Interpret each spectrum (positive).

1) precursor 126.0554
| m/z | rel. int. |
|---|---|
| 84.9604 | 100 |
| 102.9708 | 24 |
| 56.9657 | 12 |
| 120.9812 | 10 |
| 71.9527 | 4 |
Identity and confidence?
Composition C6H8NO2+; not identified further. Some main peaks are unassigned, so the spectrum may be mixed. RT 40 s.

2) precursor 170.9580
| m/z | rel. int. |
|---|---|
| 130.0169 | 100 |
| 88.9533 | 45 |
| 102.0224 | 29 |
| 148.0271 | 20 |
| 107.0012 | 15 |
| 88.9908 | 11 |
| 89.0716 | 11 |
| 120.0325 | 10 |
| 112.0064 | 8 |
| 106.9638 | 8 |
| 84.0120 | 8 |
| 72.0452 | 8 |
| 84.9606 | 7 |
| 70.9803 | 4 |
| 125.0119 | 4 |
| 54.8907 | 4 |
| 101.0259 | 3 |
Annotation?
No confident formula. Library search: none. RT 45 s.

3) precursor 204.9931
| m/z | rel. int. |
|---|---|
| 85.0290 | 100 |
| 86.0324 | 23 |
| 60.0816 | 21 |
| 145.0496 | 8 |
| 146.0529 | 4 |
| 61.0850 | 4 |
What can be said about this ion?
Likely formula C5H10O4S ([M+K]+, ion C5H10KO4S+). This ion alone may not settle the call. (p = 0.75). RT 71 s.

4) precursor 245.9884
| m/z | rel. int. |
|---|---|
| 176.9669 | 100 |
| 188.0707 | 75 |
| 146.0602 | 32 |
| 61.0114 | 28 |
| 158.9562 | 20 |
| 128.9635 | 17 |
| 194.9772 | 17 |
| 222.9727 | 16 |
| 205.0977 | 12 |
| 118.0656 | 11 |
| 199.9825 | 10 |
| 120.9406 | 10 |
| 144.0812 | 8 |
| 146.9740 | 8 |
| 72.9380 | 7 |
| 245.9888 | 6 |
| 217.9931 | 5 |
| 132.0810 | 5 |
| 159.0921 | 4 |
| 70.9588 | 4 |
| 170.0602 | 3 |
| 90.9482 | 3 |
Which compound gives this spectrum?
No confident formula. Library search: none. RT 279 s.

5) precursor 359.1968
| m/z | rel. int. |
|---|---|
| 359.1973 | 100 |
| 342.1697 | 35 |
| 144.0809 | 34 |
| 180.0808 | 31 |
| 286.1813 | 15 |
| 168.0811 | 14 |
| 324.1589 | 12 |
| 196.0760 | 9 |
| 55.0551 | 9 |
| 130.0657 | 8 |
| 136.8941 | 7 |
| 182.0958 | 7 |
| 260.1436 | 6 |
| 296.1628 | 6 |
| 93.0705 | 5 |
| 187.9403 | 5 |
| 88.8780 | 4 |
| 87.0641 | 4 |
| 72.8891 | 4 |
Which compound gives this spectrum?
Likely formula C20H26N2O4 ([M+H]+, ion C20H27N2O4+). (p = 0.85). RT 327 s.
Structure candidates for C20H26N2O4 [M+H]+, most likely first: O=C(O)CCCCCCCC1NC(C(=O)O)Cc2c1[nH]c1ccccc21 (in silico): 0.15 | none of these: 0.85

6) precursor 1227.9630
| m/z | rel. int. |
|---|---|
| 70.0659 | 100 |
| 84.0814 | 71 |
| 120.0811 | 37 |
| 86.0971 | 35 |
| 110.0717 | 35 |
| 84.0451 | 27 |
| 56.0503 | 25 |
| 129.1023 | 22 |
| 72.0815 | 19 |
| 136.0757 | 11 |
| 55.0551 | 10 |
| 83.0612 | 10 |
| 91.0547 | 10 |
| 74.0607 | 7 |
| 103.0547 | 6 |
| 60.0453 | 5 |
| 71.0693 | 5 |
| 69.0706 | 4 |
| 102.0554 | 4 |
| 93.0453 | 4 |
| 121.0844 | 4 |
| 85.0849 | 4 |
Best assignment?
By mass alone: 120.0811 C8H10N+, 84.0814 C5H10N+, 70.0659 C4H8N+. No confident formula. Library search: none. RT 341 s.

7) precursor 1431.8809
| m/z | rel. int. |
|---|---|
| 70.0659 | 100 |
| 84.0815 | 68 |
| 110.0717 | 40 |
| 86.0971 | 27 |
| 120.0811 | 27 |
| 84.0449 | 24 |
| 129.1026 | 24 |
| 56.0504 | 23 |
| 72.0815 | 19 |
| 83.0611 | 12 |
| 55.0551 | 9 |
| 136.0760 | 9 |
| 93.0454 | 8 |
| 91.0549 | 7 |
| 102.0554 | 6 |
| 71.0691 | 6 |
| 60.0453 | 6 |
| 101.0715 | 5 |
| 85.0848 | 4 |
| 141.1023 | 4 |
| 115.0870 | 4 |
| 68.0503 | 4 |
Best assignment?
By mass alone: 110.0717 C5H8N3+, 84.0815 C5H10N+, 70.0659 C4H8N+. No confident formula. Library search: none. RT 341 s.

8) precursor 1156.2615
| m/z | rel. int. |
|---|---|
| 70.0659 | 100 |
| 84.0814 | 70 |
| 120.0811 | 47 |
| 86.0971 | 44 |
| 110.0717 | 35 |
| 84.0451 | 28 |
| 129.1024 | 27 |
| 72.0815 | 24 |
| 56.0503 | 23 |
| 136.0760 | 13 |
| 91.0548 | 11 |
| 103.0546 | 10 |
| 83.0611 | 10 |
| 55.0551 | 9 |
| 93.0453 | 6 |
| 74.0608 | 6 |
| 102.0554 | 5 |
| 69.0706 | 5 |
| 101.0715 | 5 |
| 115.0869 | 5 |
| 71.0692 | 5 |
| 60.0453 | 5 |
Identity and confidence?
By mass alone: 120.0811 C8H10N+, 84.0814 C5H10N+, 70.0659 C4H8N+. No confident formula. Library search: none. RT 342 s.

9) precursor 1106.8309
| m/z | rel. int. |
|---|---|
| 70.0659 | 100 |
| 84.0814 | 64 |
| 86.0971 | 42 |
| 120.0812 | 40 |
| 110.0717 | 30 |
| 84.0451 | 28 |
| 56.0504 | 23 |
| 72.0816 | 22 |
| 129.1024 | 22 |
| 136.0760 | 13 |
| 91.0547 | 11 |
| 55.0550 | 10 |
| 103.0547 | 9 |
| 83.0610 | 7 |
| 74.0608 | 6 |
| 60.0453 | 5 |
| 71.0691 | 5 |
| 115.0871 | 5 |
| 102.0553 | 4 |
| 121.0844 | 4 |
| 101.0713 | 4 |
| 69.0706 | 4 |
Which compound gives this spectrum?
By mass alone: 86.0971 C5H12N+, 84.0814 C5H10N+, 70.0659 C4H8N+. No confident formula. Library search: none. RT 342 s.

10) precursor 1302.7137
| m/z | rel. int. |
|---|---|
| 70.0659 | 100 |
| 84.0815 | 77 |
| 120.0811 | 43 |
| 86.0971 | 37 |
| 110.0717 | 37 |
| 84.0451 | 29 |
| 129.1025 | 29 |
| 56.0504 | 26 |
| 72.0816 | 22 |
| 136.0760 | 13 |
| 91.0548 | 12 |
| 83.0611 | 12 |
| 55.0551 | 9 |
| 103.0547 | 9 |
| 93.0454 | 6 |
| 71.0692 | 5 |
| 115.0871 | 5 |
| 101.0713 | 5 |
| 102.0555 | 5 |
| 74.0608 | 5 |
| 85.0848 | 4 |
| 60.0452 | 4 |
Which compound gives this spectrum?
By mass alone: 120.0811 C8H10N+, 84.0815 C5H10N+, 70.0659 C4H8N+. No confident formula. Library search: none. RT 343 s.

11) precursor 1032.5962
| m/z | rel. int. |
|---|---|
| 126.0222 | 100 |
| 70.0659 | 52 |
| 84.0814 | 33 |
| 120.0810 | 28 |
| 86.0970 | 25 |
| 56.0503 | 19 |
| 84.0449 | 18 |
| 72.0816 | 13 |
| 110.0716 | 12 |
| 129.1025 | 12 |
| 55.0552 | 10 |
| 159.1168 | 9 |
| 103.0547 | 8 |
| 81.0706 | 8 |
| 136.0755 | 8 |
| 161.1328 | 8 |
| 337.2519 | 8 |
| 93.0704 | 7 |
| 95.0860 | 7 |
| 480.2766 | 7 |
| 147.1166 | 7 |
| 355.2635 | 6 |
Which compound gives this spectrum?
Composition C52H91N2O14S2+; not identified further. The selected precursor is its M+1 isotope peak. (p = 0.98). RT 343 s.

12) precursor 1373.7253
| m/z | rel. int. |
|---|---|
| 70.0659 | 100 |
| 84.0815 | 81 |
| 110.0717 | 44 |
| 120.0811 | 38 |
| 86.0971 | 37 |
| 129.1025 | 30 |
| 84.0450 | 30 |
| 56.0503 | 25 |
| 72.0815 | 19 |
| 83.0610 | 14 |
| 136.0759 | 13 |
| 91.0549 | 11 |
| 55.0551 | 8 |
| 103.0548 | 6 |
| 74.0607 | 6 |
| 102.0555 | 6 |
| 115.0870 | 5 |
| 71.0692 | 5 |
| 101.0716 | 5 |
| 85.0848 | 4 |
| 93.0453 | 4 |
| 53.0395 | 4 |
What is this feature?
By mass alone: 110.0717 C5H8N3+, 84.0815 C5H10N+, 70.0659 C4H8N+. No confident formula. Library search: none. RT 343 s.

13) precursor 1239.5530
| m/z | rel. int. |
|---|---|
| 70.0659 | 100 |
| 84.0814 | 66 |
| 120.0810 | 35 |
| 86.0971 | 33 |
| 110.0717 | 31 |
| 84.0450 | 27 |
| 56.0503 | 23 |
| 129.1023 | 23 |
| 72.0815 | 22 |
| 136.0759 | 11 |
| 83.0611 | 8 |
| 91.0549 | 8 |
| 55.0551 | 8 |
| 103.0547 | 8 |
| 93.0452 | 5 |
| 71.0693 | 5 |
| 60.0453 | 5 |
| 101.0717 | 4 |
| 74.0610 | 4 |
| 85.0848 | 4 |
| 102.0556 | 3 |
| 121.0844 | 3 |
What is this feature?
By mass alone: 120.0810 C8H10N+, 84.0814 C5H10N+, 70.0659 C4H8N+. No confident formula. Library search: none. RT 345 s.

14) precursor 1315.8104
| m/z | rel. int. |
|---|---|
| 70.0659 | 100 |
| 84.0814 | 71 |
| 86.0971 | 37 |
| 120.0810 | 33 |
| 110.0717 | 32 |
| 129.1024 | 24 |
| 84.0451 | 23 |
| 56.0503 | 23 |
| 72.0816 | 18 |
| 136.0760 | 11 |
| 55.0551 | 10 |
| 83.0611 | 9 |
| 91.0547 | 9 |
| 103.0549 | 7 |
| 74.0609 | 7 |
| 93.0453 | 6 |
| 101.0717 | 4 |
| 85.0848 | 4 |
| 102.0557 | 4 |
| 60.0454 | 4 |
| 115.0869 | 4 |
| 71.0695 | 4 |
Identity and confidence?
By mass alone: 86.0971 C5H12N+, 84.0814 C5H10N+, 70.0659 C4H8N+. No confident formula. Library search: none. RT 345 s.

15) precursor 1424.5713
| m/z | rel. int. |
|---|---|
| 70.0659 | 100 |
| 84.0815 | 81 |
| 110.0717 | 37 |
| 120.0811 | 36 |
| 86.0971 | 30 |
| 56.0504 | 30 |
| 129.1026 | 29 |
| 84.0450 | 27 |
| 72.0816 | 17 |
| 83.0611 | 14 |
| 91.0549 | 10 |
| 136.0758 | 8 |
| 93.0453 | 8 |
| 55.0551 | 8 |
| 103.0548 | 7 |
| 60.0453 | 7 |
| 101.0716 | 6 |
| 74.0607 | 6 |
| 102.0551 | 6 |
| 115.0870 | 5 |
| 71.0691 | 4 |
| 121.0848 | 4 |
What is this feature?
By mass alone: 110.0717 C5H8N3+, 84.0815 C5H10N+, 70.0659 C4H8N+. No confident formula. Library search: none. RT 345 s.

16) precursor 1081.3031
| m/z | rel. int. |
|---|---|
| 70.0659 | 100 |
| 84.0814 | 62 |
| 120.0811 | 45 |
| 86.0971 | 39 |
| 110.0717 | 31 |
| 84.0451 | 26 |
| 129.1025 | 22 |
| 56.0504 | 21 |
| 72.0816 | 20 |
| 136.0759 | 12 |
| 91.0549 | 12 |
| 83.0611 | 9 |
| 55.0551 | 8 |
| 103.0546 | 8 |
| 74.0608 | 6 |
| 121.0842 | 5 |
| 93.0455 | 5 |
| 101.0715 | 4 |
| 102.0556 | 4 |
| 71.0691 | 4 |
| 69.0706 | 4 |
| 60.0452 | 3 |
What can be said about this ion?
By mass alone: 120.0811 C8H10N+, 84.0814 C5H10N+, 70.0659 C4H8N+. No confident formula. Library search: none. RT 346 s.

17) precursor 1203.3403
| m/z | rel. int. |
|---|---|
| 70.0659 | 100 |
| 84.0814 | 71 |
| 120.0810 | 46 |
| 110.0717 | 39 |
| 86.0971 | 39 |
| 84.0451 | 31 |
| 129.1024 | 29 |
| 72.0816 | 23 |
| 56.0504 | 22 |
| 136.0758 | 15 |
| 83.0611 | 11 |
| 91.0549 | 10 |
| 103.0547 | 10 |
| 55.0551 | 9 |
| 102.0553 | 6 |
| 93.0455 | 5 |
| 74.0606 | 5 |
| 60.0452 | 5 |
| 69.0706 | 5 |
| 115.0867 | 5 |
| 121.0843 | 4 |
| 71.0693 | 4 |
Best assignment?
By mass alone: 120.0810 C8H10N+, 84.0814 C5H10N+, 70.0659 C4H8N+. No confident formula. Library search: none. RT 346 s.

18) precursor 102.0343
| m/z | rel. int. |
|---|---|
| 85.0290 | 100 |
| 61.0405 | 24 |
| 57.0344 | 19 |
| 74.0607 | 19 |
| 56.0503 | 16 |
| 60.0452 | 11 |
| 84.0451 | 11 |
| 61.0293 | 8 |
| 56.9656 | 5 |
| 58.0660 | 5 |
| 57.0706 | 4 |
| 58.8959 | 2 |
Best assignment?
No confident formula. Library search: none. RT 346 s.

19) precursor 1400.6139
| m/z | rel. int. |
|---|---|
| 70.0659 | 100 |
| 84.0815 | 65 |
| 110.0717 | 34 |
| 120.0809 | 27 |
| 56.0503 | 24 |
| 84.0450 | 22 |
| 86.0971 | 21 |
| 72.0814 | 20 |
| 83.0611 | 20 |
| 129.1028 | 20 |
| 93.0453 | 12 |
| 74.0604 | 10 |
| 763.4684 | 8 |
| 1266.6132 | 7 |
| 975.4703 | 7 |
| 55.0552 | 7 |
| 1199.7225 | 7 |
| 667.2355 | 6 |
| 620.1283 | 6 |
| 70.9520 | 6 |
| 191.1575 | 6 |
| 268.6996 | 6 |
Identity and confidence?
By mass alone: 110.0717 C5H8N3+, 84.0815 C5H10N+, 70.0659 C4H8N+. No confident formula. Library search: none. RT 347 s.

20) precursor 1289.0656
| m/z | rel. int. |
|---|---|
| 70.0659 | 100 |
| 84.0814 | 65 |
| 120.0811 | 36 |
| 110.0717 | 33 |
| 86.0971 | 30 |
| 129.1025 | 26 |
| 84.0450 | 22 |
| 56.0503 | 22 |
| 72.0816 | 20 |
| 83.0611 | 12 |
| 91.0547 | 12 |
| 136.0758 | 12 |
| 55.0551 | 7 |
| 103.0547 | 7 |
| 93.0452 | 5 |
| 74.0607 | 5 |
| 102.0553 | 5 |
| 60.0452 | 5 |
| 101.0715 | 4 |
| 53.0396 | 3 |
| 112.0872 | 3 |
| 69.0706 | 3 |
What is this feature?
By mass alone: 120.0811 C8H10N+, 84.0814 C5H10N+, 70.0659 C4H8N+. No confident formula. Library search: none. RT 347 s.

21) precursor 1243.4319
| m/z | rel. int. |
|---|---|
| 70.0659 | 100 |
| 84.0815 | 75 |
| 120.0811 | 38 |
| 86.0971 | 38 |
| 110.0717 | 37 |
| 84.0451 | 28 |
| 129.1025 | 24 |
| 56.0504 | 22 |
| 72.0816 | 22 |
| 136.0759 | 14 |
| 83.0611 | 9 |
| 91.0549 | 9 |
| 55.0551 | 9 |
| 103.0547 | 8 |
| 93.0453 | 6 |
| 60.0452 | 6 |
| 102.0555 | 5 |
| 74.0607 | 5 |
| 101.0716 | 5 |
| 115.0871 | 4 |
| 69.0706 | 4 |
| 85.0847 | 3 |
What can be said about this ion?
By mass alone: 120.0811 C8H10N+, 84.0815 C5H10N+, 70.0659 C4H8N+. No confident formula. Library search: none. RT 348 s.

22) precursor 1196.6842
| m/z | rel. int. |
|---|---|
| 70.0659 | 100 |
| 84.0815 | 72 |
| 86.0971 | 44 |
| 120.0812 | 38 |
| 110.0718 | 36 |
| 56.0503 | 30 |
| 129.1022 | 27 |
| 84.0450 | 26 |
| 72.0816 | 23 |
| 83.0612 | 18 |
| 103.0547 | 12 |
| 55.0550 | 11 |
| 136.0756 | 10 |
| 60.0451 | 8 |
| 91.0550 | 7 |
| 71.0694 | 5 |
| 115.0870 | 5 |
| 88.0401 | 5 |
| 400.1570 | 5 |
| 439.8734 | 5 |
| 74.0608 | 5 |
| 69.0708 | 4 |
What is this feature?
By mass alone: 86.0971 C5H12N+, 84.0815 C5H10N+, 70.0659 C4H8N+. No confident formula. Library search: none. RT 348 s.

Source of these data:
Organism: Mus musculus domesticus
MS platform: Q Exactive
Material: serum
Data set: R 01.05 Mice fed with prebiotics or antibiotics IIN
Tags: Mice serum, antibiotics, prebiotics
Repository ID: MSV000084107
